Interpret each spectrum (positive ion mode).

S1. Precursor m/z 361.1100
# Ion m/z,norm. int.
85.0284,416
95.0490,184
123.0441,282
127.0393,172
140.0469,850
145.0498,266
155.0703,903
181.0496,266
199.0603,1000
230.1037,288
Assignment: Fragments with one fitting formula: 85.0284 C4H5O2+. RT = 0.8 min

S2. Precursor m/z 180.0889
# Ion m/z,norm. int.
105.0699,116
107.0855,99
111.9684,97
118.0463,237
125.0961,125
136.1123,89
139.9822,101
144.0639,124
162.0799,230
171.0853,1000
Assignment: Fragments with one fitting formula: 107.0855 C8H11+, 105.0699 C8H9+. RT = 0.8 min

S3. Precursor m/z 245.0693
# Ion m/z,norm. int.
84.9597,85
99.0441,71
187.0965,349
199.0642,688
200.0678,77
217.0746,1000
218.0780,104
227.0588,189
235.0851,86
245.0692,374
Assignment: Likely metal adduct ion. RT = 0.8 min

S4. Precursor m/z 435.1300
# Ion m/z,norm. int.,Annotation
123.0454,173,
125.0973,54,C8H13O+
139.0398,81,C7H7O3+
151.0390,507,C8H7O3+
165.0559,52,
181.0511,52,
188.0728,59,
215.0397,56,C5H11O9+
303.0852,1000,C16H15O6+
304.0879,210,
Assignment: C21H23O10+; most likely C21H22O10 as [M+H]+. No structure assigned. RT = 0.8 min.
Possible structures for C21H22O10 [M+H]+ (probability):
  OCC1OC2(Cc3c(cc(O)c4c3OC(c3ccc(O)c(O)c3)C(O)C4)O2)C(O)C1O 0.10
  Oc1ccc(C2Oc3c(c(O)cc4c3CC3(OCC(O)C(O)C3O)O4)CC2O)cc1O 0.08
  other 0.82

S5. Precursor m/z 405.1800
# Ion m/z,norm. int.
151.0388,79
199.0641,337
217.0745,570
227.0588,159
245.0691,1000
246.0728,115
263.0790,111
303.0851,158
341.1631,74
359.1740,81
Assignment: Tentative formulas, best first: C16H29N4O6S+ 0.10. RT = 0.8 min

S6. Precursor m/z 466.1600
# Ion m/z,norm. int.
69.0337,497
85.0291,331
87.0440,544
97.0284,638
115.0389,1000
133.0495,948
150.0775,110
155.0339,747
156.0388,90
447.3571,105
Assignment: Tentative formulas, best first: C24H24N3O7+ 0.18. Fragments with one fitting formula: 115.0389 C5H7O3+, 87.0440 C4H7O2+, 85.0291 C4H5O2+. RT = 0.8 min

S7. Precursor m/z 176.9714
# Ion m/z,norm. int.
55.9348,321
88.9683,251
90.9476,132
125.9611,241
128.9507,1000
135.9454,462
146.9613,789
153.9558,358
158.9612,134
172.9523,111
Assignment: Likely inorganic or metal-containing ion. RT = 0.8 min

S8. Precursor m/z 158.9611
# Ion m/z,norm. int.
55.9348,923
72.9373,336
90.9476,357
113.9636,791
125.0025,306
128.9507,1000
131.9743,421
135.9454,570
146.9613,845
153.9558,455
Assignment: Likely inorganic or metal-containing ion. RT = 0.8 min

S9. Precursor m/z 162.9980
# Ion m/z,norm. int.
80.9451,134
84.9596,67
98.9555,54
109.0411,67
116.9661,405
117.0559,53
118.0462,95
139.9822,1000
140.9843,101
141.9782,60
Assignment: Likely inorganic or metal-containing ion. RT = 0.8 min

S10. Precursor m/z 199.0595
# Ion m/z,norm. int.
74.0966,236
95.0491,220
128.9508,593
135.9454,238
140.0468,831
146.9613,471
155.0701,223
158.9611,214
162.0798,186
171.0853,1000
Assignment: C9H11O5+; most likely C9H10O5 as [M+H]+. No structure assigned. Some main peaks are unassigned, so the spectrum may be mixed. RT = 0.8 min

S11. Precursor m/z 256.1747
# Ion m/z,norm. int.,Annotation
89.0596,1000,C4H9O2+
125.0977,76,
133.0859,656,C6H13O3+
153.0913,130,C9H13O2+
177.1119,102,C8H17O4+ (C2H9NO2 lost)
215.0367,198,
217.0779,62,
234.9511,241,
239.1486,632,C10H23O6+ (NH3 lost)
240.1567,102,
Assignment: Tentatively pentaethylene glycol, OCCOCCOCCOCCOCCO (C10H22O6, [M+NH4]+). RT = 0.9 min.
Possible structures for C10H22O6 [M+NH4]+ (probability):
  pentaethylene glycol, OCCOCCOCCOCCOCCO 0.61
  other 0.39

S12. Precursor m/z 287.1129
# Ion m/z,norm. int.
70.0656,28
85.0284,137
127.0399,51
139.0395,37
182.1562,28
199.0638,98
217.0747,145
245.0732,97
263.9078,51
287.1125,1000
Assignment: Tentative formulas, best first: C14H15N4O3+ 0.25. Fragments with one fitting formula: 139.0395 C7H7O3+, 85.0284 C4H5O2+, 70.0656 C4H8N+. RT = 0.9 min

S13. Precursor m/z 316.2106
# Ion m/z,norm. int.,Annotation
58.0657,59,C3H8N+
72.0813,75,C4H10N+
84.0815,63,C5H10N+
99.0444,69,C5H7O2+
159.0652,261,C7H11O4+
165.0558,74,C9H9O3+
176.0935,208,
216.1230,930,C10H18NO4+
217.1299,165,
316.2104,1000,C16H30NO5+ (precursor)
Assignment: Tentatively COC(=O)CCC(=O)OCCN1C(C)(C)CC(O)CC1(C)C (C16H29NO5, [M+H]+). RT = 0.9 min.
Possible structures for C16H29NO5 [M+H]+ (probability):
  COC(=O)CCC(=O)OCCN1C(C)(C)CC(O)CC1(C)C 0.61
  C=C(CC(=O)OC)OOCCN1C(C)(C)CC(O)CC1(C)C 0.06
  COC(=O)CCC(=O)OCCN1C(C)(C)CCC(O)C1(C)C 0.03
  other 0.30

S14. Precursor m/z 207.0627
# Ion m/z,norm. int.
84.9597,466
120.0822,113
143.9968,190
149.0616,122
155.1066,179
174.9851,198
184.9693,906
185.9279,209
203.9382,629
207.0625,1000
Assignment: No confident match or formula. RT = 0.9 min

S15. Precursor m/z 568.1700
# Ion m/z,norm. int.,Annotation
85.0288,34,
108.9677,27,
123.0448,86,C7H7O2+
139.0402,35,
151.0391,267,C8H7O3+
154.9050,31,
287.9701,28,
303.0852,1000,C16H15O6+
304.0894,219,
459.8286,28,
Assignment: Best ion formula, uncertain: C25H30NO14+. A better scan would help confirm this. RT = 0.9 min

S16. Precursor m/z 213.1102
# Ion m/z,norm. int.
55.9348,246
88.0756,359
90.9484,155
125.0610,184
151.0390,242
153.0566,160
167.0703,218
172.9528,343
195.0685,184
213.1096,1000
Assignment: Fragments with one fitting formula: 88.0756 C4H10NO+. RT = 0.9 min

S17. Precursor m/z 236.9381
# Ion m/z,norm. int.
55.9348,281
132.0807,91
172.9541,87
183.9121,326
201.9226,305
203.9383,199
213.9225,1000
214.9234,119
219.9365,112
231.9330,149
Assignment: Likely inorganic or metal-containing ion. RT = 0.9 min

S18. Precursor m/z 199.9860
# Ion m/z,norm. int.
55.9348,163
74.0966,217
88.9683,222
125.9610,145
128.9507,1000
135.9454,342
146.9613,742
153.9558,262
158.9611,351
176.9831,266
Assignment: Likely inorganic or metal-containing ion. RT = 0.9 min

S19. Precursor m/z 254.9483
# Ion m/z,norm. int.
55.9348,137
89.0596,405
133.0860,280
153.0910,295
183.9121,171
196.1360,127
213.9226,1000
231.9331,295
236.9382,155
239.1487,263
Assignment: Likely inorganic or metal-containing ion. RT = 0.9 min

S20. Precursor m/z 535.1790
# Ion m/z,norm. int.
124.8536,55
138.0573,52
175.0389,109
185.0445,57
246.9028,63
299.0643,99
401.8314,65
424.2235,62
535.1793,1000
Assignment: The ion is C24H32NaO12+. This ion alone may not settle the call. RT = 0.9 min

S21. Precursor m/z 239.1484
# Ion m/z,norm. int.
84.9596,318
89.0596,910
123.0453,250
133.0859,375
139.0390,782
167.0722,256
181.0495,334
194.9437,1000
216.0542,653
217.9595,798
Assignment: The ion is C10H23O6+. A better scan would help confirm this. Some main peaks are unassigned, so the spectrum may be mixed. RT = 1.0 min

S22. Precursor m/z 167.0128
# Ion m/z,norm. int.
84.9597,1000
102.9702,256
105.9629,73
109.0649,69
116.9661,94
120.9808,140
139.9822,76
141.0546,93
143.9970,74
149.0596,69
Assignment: Likely inorganic or metal-containing ion. A better scan would help confirm this. RT = 1.0 min

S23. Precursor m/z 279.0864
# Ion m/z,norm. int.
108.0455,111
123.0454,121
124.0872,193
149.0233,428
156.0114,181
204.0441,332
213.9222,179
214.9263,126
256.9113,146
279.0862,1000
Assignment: Fragments with one fitting formula: 108.0455 C6H6NO+. RT = 1.0 min

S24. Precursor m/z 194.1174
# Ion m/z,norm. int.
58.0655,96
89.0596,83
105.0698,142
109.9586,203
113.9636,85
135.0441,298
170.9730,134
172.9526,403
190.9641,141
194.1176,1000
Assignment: C11H16NO2+; most likely C11H15NO2 as [M+H]+. No structure assigned. RT = 1.0 min

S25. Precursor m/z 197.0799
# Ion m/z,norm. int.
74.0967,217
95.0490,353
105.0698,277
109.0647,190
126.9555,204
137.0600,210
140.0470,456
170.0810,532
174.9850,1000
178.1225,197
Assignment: The ion is C10H13O4+. RT = 1.0 min

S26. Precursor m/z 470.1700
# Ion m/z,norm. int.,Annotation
123.0455,506,
124.0483,39,
139.0390,1000,C7H7O3+
140.0432,77,
147.0458,102,
165.0546,315,C9H9O3+
207.0673,33,
273.0786,33,
291.0854,663,C15H15O6+
292.0941,100,
Assignment: Tentatively Catechin 7-O-glucopyranoside, OCC1OC(Oc2cc(O)c3c(c2)OC(c2ccc(O)c(O)c2)C(O)C3)C(O)C(O)C1O or a related isomer (C21H24O11, [M+NH4]+). Likely class: Flavonoids. RT = 1.0 min.
Possible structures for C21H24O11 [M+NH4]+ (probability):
  Catechin 7-O-glucopyranoside, OCC1OC(Oc2cc(O)c3c(c2)OC(c2ccc(O)c(O)c2)C(O)C3)C(O)C(O)C1O 0.38
  Catechin 3-O-glucose, OCC1OC(OC2Cc3c(O)cc(O)cc3OC2c2ccc(O)c(O)c2)C(O)C(O)C1O 0.11
  Catechin-5-O-glucoside, OCC1OC(Oc2cc(O)cc3c2CC(O)C(c2ccc(O)c(O)c2)O3)C(O)C(O)C1O 0.10
  Catechin 3'-glucoside, OCC1OC(Oc2cc(C3Oc4cc(O)cc(O)c4CC3O)ccc2O)C(O)C(O)C1O 0.04
  Catechin 4'-O-glucopyranoside, OCC1OC(Oc2ccc(C3Oc4cc(O)cc(O)c4CC3O)cc2O)C(O)C(O)C1O 0.04
  other 0.33

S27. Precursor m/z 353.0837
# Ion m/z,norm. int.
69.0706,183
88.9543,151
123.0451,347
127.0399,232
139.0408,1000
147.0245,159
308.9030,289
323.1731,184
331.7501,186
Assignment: Fragments with one fitting formula: 123.0451 C7H7O2+, 69.0706 C5H9+. RT = 1.0 min

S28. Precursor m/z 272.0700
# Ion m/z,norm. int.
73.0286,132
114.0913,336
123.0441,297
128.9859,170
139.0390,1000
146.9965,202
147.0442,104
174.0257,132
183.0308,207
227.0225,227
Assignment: Tentative formulas, best first: C10H14N3O4S+ 0.31. Fragments with one fitting formula: 73.0286 C3H5O2+. RT = 1.0 min

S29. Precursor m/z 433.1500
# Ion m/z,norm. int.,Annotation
91.9268,49,
123.0453,244,
139.0390,256,C7H7O3+
147.0453,79,
151.0389,366,C8H7O3+
165.0565,72,
181.0495,1000,C9H9O4+
182.0552,51,
303.0850,809,C16H15O6+
433.1457,407,C22H25O9+ (precursor)
Assignment: Best ion formula, uncertain: C22H25O9+. RT = 1.0 min

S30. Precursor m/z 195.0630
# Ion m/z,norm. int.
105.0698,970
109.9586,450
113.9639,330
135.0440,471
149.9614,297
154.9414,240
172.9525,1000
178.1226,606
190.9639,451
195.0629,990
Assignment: The ion is C8H12NaO4+. This ion alone may not settle the call. RT = 1.0 min

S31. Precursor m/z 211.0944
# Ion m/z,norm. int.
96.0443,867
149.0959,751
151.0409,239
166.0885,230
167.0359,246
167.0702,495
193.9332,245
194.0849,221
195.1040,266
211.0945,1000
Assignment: Unknown. RT = 1.0 min

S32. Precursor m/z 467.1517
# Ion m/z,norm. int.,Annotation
91.9276,22,
123.0455,95,
139.0392,171,C7H7O3+
181.0493,131,C9H9O4+
185.0445,73,C8H9O5+
225.1128,23,C12H17O4+
289.0740,22,
304.0948,65,
305.1028,96,C16H17O6+
467.1525,1000,C20H28NaO11+ (precursor)
Assignment: C20H28NaO11+; most likely C20H28O11 as [M+Na]+. No structure assigned. This ion alone may not settle the call. RT = 1.0 min

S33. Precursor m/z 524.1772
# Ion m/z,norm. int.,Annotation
123.0441,95,C7H7O2+
139.0390,85,C7H7O3+
151.0389,231,C8H7O3+
165.0564,39,
181.0497,45,C9H9O4+
193.0523,30,
285.0789,29,
303.0378,34,
303.0852,1000,C16H15O6+
304.0883,202,
Assignment: C24H30NO12+; most likely C24H26O12 as [M+NH4]+. No structure assigned. RT = 1.0 min

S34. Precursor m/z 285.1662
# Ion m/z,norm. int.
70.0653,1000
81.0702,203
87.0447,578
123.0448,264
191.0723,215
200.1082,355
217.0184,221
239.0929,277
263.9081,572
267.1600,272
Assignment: Fragments with one fitting formula: 87.0447 C4H7O2+, 81.0702 C6H9+, 70.0653 C4H8N+. RT = 1.1 min

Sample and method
Source: Homo sapiens
Mass spectrometer: Q Exactive
Preparation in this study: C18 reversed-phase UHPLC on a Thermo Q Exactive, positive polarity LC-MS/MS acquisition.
Material: feces
Method: C18 RP-UHPLC, positive mode, Q Exactive
Study: ONR HumanStudy
Accession: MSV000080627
